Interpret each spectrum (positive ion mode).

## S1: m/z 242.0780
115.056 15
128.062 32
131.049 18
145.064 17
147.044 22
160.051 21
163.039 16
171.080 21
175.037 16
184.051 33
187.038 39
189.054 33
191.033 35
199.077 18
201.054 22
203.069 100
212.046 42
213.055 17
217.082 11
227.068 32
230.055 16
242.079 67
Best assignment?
Tentative composition C12H13NNaO3+. Another ion of the same compound would help confirm this. Retention 3.8 min.
Peak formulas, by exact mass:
  128.062 = C10H8+•
  131.049 = C9H7O+ (C3H6NNaO2 lost)
  145.064 = C10H9O+ (C2H4NNaO2 lost)
  147.044 = C9H7O2+ (C3H6NNaO lost)
  160.051 = C10H8O2+•
  163.039 = C9H7O3+ (C3H6NNa lost)
  171.080 = C12H11O+ (H2NNaO2 lost)
  175.037 = C10H7O3+ (C2H6NNa lost)
  184.051 = C12H8O2+•
  187.038 = C11H7O3+ (CH6NNa lost)
  189.054 = C11H9O3+ (CH4NNa lost)
  201.054 = C12H9O3+ (H4NNa lost)
  203.069 = C12H11O3+ (H2NNa lost)
  242.079 = precursor

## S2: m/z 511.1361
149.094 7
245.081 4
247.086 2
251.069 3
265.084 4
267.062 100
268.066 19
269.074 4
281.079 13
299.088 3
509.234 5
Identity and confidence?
Tentative composition C28H24NaO8+. Another ion of the same compound would help confirm this. Retention 3.8 min.
Peak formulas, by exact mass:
  149.094 = C10H13O+
  267.062 = C14H12NaO4+
  281.079 = C17H13O4+

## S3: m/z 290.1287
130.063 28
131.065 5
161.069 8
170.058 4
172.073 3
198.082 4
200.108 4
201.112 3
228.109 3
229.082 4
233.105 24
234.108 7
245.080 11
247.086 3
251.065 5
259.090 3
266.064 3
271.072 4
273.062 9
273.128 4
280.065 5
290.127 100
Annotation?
Tentative composition C18H16N3O+. This scan alone may not settle the call. Retention 3.8 min.

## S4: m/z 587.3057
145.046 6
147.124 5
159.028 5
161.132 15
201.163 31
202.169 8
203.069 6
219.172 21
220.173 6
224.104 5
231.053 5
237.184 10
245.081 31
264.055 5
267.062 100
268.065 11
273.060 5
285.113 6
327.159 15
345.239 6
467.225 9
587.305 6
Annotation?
Tentative composition C29H47O12+. This scan alone may not settle the call. Much of the strong signal is not assigned to this ion. Retention 3.8 min.

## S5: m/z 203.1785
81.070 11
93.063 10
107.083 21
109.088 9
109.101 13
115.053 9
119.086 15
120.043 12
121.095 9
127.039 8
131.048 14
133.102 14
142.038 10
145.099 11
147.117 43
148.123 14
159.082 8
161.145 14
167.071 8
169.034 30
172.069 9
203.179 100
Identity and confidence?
Tentative composition C15H23+. Retention 3.9 min.

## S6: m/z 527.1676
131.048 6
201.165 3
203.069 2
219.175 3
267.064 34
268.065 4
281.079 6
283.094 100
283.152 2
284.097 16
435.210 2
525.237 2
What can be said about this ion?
Tentative composition C29H28NaO8+. Retention 3.9 min.
Peak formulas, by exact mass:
  131.048 = C9H7O+
  267.064 = C16H11O4+
  281.079 = C17H13O4+

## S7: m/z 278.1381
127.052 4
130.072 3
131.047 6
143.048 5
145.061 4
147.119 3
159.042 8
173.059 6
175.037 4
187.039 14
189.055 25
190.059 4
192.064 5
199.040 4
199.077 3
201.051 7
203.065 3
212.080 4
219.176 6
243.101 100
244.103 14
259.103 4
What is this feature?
Tentative composition C15H20NO4+. Another ion of the same compound would help confirm this. Retention 3.9 min.
Peak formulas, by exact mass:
  143.048 = C10H7O+ (C5H13NO3 lost)
  159.042 = C10H7O2+ (C5H13NO2 lost)
  173.059 = C11H9O2+ (C4H11NO2 lost)
  189.055 = C11H9O3+ (C4H11NO lost)
  192.064 = C10H10NO3+ (C5H10O lost)
  243.101 = C15H15O3+ (H2O + NH3 lost)

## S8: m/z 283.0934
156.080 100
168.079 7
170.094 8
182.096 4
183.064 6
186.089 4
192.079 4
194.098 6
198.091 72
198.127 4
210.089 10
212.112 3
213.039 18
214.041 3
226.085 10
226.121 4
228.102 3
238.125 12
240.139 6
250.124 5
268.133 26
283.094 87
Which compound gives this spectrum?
Tentative composition C15H16NaO4+. Another ion of the same compound would help confirm this. Much of the strong signal is not assigned to this ion. Retention 3.9 min.

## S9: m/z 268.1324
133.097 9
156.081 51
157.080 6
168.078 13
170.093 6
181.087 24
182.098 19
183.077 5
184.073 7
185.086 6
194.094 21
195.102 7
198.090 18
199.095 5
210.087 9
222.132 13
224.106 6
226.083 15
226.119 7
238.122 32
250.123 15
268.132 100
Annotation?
C17H18NO2+; most likely C17H17NO2 as [M+H]+. No structure assigned. Retention 3.9 min.

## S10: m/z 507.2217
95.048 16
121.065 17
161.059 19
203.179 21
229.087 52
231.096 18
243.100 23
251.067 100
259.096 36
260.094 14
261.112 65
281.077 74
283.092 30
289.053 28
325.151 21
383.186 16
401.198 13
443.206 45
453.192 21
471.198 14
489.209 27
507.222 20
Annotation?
Tentative composition C26H35O10+. This scan alone may not settle the call. Retention 3.9 min.

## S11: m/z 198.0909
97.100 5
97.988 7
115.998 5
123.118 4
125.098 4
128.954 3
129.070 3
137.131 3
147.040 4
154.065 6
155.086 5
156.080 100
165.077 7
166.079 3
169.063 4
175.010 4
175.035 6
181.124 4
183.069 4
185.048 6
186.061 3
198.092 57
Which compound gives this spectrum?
C13H12NO+; most likely C13H11NO as [M+H]+. No structure assigned. Retention 3.9 min.
Structure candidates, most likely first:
  1-(4H-pyrrolo[1,2-a]indol-1-yl)ethanone, CC(=O)c1ccc2n1-c1ccccc1C2 as [M+H]+: 0.08
  N-(2-ethynylphenyl)-N-propa-1,2-dienylacetamide, C#Cc1ccccc1N(C=C=C)C(C)=O as [M+H]+: 0.05
  3-(5-phenyl-1H-pyrrol-2-yl)propanoic acid, O=C(O)CCc1ccc(-c2ccccc2)[nH]1 as [M+H-H2O]+: 0.04
  other: 0.83
Peak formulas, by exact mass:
  154.065 = C11H8N+ (C2H4O lost)
  156.080 = C11H10N+ (C2H2O lost)
  198.092 = precursor

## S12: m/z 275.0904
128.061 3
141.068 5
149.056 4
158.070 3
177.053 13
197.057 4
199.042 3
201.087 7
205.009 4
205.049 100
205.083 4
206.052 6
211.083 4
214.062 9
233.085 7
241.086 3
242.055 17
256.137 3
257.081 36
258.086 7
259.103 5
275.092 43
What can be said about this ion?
Tentative composition C15H15O5+. This scan alone may not settle the call. Retention 4.0 min.
Structure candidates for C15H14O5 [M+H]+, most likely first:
  Cc1cc(=O)c2c(O)c3c(cc2o1)OCC(CO)=CC3: 0.10
  C=C(C)C1Cc2c(cc3oc(CO)cc(=O)c3c2O)O1: 0.10
  Eranthin, Cc1cc(=O)c2c(O)cc3c(c2o1)CC=C(CO)CO3: 0.07
  other: 0.73
Peak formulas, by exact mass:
  177.053 = C10H9O3+ (C5H6O2 lost)
  205.049 = C11H9O4+ (C4H6O lost)
  242.055 = C14H10O4+•
  275.092 = precursor

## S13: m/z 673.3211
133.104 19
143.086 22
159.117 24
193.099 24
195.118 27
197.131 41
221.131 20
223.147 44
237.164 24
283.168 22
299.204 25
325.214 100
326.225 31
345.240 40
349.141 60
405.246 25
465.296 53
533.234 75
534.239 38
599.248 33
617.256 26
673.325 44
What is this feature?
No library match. No confident formula. Losses from the precursor: C4H8 to 617.256. By mass alone: 159.117 C12H15+, 143.086 C11H11+. Retention 4.0 min.

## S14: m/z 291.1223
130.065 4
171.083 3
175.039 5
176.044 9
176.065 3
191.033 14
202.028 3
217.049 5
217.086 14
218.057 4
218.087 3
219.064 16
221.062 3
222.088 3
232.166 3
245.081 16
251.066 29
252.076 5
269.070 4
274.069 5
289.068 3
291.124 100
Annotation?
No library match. No confident formula. Losses from the precursor: C2H6O to 245.081. By mass alone: 130.065 C9H8N+. Often a marker: 130.065 (indole methylene); isomers are possible. Retention 4.0 min.

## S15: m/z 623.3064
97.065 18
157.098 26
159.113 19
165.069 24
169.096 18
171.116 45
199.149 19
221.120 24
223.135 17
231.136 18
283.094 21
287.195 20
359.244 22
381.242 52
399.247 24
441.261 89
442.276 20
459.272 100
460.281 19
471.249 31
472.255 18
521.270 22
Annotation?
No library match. No confident formula. By mass alone: 171.116 C13H15+, 97.065 C6H9O+. Retention 4.0 min.

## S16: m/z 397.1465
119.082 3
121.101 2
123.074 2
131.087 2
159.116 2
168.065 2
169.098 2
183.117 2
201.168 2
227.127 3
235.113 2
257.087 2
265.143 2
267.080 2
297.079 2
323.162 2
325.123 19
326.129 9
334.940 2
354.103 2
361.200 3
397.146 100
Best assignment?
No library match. No confident formula. By mass alone: 159.116 C12H15+, 121.101 C9H13+. Retention 4.0 min.

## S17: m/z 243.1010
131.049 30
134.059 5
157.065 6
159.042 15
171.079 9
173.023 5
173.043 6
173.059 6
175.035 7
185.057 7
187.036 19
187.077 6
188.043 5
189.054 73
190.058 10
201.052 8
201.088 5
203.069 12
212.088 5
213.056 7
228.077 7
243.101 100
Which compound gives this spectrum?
Ion formula C15H15O3+; adduct and structure open. This scan alone may not settle the call. Retention 4.0 min.
Structure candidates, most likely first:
  Auraptenol, C=C(C)C(O)Cc1c(OC)ccc2ccc(=O)oc12 as [M+H-H2O]+: 0.19
  Micromarin F, COc1ccc2ccc(=O)oc2c1CC=C(C)CO as [M+H-H2O]+: 0.05
  Meranzin, COc1ccc2ccc(=O)oc2c1CC(O)C(C)(C)O as [M+H-2H2O]+: 0.03
  other: 0.73
Peak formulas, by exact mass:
  131.049 = C9H7O+ (C6H8O2 lost)
  157.065 = C11H9O+ (C4H6O2 lost)
  159.042 = C10H7O2+ (C5H8O lost)
  171.079 = C12H11O+ (C3H4O2 lost)
  173.059 = C11H9O2+ (C4H6O lost)
  189.054 = C11H9O3+ (C4H6 lost)
  203.069 = C12H11O3+ (C3H4 lost)
  243.101 = precursor

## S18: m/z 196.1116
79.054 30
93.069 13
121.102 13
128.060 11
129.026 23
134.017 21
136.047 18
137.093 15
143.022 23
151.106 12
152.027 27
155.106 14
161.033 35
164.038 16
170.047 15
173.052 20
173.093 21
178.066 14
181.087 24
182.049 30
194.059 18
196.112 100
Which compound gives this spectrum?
Ion formula C14H14N+; adduct and structure open. This scan alone may not settle the call. Much of the strong signal is not assigned to this ion. Retention 4.0 min.

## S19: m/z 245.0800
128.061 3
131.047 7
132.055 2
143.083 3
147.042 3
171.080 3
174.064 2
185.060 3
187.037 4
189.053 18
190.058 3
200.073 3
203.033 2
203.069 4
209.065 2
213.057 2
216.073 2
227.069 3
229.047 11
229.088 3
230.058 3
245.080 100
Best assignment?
Ion formula C14H13O4+; adduct and structure open. This scan alone may not settle the call. Retention 4.1 min.

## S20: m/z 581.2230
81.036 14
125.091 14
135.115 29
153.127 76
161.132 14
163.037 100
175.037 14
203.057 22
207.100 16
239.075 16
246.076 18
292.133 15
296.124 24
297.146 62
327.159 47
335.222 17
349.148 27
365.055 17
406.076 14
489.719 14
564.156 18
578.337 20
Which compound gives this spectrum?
Ion formula C28H37O13+; adduct and structure open. This scan alone may not settle the call. Retention 4.1 min.

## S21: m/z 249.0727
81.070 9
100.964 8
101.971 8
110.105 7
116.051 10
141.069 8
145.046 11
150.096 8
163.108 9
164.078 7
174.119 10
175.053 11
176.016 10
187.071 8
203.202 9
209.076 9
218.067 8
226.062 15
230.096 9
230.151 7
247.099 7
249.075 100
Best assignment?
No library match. No confident formula. By mass alone: 81.070 C6H9+. Retention 4.1 min.

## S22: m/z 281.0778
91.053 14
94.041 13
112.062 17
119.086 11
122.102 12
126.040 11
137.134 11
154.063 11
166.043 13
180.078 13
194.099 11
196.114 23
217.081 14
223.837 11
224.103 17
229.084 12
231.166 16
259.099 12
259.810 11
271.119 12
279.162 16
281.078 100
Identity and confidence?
Tentative composition C15H14NaO4+. This scan alone may not settle the call. Much of the strong signal is not assigned to this ion. Retention 4.1 min.

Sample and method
Sample origin: Citrus sinensis
Mass spectrometer: maXis 4G
Preparation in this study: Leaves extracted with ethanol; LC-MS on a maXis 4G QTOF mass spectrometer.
Extract: ethanol
Method: maXis 4G LC-MS
Material: leaf
Dataset: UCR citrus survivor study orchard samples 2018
